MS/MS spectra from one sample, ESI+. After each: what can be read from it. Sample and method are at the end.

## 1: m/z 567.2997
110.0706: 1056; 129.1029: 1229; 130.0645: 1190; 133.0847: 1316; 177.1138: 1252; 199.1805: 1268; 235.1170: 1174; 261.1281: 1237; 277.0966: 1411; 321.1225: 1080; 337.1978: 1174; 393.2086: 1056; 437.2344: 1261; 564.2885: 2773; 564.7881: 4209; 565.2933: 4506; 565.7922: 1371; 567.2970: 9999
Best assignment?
Small ions: 130.0645 C9H8N+, 110.0706 C5H8N3+. Possible markers: 130.0645 (indole methylene), 110.0706 (histidine immonium). It comes off at 4.6 min.

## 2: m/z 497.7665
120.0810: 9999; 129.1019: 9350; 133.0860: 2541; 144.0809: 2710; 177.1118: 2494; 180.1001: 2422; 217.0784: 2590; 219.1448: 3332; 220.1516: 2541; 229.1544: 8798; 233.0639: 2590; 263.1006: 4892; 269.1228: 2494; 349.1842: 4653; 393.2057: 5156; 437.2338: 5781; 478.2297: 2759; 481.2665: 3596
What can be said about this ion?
Small ions: 144.0809 C10H10N+, 133.0860 C6H13O3+, 120.0810 C8H10N+. Possible markers: 133.0860 (polyethylene glycol unit), 120.0810 (phenylalanine immonium). It comes off at 4.6 min.

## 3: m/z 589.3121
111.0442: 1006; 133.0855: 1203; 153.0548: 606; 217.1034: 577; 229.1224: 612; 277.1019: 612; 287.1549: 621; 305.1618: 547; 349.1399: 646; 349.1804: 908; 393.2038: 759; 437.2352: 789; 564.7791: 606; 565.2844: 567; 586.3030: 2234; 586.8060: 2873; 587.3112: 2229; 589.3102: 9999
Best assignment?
Small ions: 153.0548 C8H9O3+, 111.0442 C6H7O2+. It comes off at 4.7 min.

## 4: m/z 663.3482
136.0754: 1710 "C8H10NO+"; 156.0765: 719 "C6H10N3O2+"; 171.1500: 2185; 188.0672: 923; 199.1440: 2029 "C10H19N2O2+"; 202.1193: 590; 205.0969: 767 "C11H13N2O2+"; 233.1302: 767; 284.1294: 699; 302.1501: 9999; 303.1517: 2429; 355.1602: 651 "C15H23N4O6+"; 360.1925: 638; 465.2133: 1852 "C25H29N4O5+"; 466.2302: 1011; 539.2835: 583 "C29H39N4O6+"; 622.0167: 583; 641.8142: 624
Annotation?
Likely formula C35H46N6O7 ([M+H]+, ion C35H47N6O7+). It comes off at 4.7 min.
Candidates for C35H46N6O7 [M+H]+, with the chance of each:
- Tynorphin, CC(C)C(N)C(=O)NC(C(=O)NC(Cc1ccc(O)cc1)C(=O)N1CCCC1C(=O)NC(Cc1c[nH]c2ccccc12)C(=O)O)C(C)C 0.45
- not listed 0.55

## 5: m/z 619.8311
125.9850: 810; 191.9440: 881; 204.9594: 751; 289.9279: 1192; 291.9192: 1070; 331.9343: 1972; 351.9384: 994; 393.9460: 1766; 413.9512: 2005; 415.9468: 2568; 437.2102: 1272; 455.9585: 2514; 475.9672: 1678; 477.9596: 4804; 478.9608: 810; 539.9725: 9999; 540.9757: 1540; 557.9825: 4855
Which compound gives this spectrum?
Likely inorganic or metal-containing ion. It comes off at 4.9 min.

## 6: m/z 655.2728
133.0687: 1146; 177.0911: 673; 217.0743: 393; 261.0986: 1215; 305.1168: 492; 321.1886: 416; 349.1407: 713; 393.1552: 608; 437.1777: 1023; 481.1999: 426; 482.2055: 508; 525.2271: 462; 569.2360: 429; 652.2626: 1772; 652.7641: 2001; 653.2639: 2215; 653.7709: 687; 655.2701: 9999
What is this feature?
Ion formula probably C33H44NaO12+. It comes off at 4.9 min.

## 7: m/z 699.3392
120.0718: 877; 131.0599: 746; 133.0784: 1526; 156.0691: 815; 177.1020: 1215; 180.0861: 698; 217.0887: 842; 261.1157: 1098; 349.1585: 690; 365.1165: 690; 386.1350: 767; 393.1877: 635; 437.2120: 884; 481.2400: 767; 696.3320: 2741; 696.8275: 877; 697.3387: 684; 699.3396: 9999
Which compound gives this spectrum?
Small ions: 131.0599 C8H7N2+. It comes off at 4.9 min.

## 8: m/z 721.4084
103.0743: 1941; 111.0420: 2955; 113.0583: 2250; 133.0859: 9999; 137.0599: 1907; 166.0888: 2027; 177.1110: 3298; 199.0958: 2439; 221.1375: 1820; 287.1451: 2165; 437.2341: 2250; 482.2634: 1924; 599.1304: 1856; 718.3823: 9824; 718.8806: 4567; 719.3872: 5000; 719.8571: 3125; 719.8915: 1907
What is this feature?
Small ions: 137.0599 C8H9O2+, 133.0859 C6H13O3+. Possible markers: 133.0859 (polyethylene glycol unit). It comes off at 5.0 min.

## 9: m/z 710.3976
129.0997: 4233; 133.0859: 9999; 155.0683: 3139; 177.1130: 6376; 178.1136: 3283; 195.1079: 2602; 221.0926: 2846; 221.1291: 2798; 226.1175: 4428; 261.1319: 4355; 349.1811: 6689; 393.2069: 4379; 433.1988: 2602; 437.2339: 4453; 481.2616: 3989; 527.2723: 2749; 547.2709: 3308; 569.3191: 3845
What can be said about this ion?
Small ions: 133.0859 C6H13O3+. Possible markers: 133.0859 (polyethylene glycol unit). It comes off at 5.1 min.

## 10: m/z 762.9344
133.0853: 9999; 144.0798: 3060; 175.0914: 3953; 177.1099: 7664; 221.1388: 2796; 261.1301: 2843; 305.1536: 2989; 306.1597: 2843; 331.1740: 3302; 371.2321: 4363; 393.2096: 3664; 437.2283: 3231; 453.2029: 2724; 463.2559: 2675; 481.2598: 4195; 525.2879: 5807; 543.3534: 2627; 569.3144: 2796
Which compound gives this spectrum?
Small ions: 144.0798 C10H10N+. It comes off at 5.1 min.

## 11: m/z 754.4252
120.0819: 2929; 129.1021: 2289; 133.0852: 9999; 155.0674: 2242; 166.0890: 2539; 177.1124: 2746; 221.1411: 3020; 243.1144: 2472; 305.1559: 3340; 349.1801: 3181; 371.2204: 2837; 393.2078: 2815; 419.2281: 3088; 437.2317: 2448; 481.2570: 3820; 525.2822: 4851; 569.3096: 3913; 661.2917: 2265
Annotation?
Small ions: 129.1021 C6H13N2O+. It comes off at 5.1 min.

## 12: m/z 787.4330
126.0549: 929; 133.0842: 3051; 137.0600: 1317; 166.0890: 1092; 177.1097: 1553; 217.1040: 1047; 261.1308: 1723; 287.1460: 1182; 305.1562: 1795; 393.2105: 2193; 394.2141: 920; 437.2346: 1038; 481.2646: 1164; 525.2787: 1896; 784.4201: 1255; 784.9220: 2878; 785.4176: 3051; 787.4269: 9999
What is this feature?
Small ions: 137.0600 C8H9O2+, 126.0549 C6H8NO2+. It comes off at 5.2 min.

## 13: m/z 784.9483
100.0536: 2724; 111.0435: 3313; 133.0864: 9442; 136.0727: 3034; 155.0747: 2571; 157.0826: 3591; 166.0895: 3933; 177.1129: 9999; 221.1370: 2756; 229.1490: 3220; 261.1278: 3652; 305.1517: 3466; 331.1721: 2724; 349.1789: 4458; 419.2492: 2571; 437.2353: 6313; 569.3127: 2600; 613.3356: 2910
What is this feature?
Small ions: 133.0864 C6H13O3+. Possible markers: 133.0864 (polyethylene glycol unit). It comes off at 5.2 min.

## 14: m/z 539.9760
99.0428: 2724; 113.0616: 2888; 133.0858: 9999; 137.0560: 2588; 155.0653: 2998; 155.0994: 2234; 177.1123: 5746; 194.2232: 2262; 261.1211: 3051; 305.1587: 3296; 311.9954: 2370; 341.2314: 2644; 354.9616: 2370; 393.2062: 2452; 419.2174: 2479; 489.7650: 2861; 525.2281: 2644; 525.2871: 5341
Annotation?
Small ions: 133.0858 C6H13O3+. Possible markers: 133.0858 (polyethylene glycol unit). It comes off at 5.2 min.

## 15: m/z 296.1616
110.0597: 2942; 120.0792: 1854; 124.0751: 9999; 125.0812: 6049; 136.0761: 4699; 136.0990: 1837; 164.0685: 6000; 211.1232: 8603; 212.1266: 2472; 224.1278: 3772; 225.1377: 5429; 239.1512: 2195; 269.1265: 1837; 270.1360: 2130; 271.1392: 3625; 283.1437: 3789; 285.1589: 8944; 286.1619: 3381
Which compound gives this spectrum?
Small ions: 136.0761 C8H10NO+, 125.0812 C5H9N4+. Possible markers: 136.0761 (tyrosine immonium). It comes off at 5.3 min.

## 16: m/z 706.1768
106.0286: 9999 "C6H4NO+"; 107.0313: 1027; 124.0390: 3701 "C6H6NO2+"; 125.0416: 289; 185.0703: 248; 229.0589: 2079; 230.0637: 265; 232.0601: 976; 337.0813: 727 "C18H13N2O5+"; 338.0881: 213; 355.0909: 352; 460.1139: 1411; 461.1185: 412; 583.1448: 7997; 584.1469: 3042; 585.1505: 703; 601.1528: 372; 706.1766: 3686 "C36H28N5O11+ (precursor)"
Annotation?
Ion formula probably C36H28N5O11+. It comes off at 5.4 min.
Candidates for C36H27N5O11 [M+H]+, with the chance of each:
- O=C(OCC1OC(OC(=O)c2cccnc2)C(OC(=O)c2cccnc2)C(OC(=O)c2cccnc2)C1OC(=O)c1cccnc1)c1cccnc1 (in silico) 0.09
- O=C(OC1C(O)C(OC(=O)c2cccnc2)C(OC(=O)c2cccnc2)C(OC(=O)c2cccnc2)C1OC(=O)c1cccnc1)c1cccnc1 0.08
- O=CC(OC(=O)c1cccnc1)C(OC(=O)c1cccnc1)C(OC(=O)c1cccnc1)C(COC(=O)c1cccnc1)OC(=O)c1cccnc1 0.06
- not listed 0.77

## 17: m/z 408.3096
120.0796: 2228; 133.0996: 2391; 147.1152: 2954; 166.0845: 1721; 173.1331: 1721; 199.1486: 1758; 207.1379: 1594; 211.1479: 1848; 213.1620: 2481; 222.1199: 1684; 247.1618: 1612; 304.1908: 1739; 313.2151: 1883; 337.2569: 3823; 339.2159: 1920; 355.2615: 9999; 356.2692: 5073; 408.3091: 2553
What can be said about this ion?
The ion is C24H42NO4+. Some main peaks are unassigned, so the spectrum may be mixed. It comes off at 5.5 min.

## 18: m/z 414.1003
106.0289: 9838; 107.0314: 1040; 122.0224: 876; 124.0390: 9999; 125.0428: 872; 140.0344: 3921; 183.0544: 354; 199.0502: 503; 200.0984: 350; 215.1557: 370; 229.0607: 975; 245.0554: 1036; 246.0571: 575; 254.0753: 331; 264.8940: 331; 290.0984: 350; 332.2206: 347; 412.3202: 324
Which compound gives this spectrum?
Small ions: 140.0344 C6H6NO3+, 124.0390 C6H6NO2+. It comes off at 5.5 min.

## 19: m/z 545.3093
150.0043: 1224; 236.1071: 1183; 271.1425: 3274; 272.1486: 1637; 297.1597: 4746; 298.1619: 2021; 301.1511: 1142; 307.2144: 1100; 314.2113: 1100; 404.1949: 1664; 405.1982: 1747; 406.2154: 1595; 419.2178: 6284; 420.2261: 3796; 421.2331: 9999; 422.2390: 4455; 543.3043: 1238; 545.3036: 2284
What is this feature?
Not annotated. It comes off at 5.7 min.

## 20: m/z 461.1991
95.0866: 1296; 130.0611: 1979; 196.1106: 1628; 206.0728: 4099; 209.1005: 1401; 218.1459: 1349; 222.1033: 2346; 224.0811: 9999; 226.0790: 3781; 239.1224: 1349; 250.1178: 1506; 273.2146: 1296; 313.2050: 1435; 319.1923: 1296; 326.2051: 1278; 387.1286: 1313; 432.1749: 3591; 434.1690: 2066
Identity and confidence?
The ion is C28H30ClN2O2+. This ion alone may not settle the call. It comes off at 5.7 min.

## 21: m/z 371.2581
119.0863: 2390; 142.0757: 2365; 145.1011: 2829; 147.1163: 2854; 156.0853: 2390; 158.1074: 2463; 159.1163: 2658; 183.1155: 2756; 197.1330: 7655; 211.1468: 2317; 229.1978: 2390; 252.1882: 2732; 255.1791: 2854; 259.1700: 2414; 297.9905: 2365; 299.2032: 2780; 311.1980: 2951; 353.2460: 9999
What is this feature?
The ion is C24H35O3+. It comes off at 5.8 min.

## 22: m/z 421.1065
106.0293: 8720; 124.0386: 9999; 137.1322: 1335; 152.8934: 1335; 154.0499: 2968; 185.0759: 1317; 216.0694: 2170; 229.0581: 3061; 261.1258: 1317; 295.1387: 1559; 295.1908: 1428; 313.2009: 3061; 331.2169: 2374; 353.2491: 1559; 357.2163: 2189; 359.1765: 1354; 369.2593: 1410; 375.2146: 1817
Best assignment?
Small ions: 154.0499 C7H8NO3+, 137.1322 C10H17+. It comes off at 5.9 min.

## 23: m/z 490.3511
121.0643: 1876 "C8H9O+"; 147.1172: 1289 "C11H15+"; 147.1356: 1014; 159.1178: 1374; 161.0944: 1005; 161.1314: 2265 "C12H17+"; 252.1360: 1271 "C17H18NO+"; 255.2141: 2920; 273.2209: 5849 "C19H29O+"; 274.2239: 1754; 282.1515: 1099; 383.2910: 3488 "C26H39O2+"; 412.3192: 3669 "C27H42NO2+ (loss of C2H6O3)"; 430.3297: 9999 "C27H44NO3+ (loss of C2H4O2)"; 431.3332: 4853; 432.3404: 1279; 472.3421: 1601 "C29H46NO4+ (loss of H2O)"; 490.3500: 4067 "C29H48NO5+ (precursor)"
Which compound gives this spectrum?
Likely formula C29H47NO5 ([M+H]+, ion C29H48NO5+). It comes off at 6.2 min.
Candidates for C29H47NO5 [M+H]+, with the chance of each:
- CC(=O)OC1CC(CO)CNC12OC1CC3C4CCC5CC(O)CCC5(C)C4CCC3(C)C1C2C (in silico) 0.15
- CC(=O)OC1CCC2(C)C(CCC3C2CCC2(C)C3CC3OC4(NCC(CO)CC4O)C(C)C32)C1 (in silico) 0.03
- not listed 0.82

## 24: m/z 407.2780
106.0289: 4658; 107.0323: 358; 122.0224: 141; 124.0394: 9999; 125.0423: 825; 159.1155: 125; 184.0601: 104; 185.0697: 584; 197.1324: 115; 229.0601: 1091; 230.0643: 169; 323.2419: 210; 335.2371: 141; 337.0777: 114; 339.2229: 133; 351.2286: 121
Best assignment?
Ion formula probably C24H39O5+. This ion alone may not settle the call. Some main peaks are unassigned, so the spectrum may be mixed. It comes off at 6.2 min.

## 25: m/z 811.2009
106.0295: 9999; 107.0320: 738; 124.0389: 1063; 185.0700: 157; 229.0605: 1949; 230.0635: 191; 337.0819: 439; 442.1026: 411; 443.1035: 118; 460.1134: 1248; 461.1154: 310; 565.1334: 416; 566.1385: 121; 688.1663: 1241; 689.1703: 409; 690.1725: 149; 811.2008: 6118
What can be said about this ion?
The ion is C42H31N6O12+. It comes off at 6.2 min.

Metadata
Sample origin: Homo sapiens
MS platform: maXis
Preparation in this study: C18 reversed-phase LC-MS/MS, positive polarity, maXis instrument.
Run details: material: stool; method: C18 LC-MS/MS, positive mode, maXis; clinical group: inflammatory bowel disease
Data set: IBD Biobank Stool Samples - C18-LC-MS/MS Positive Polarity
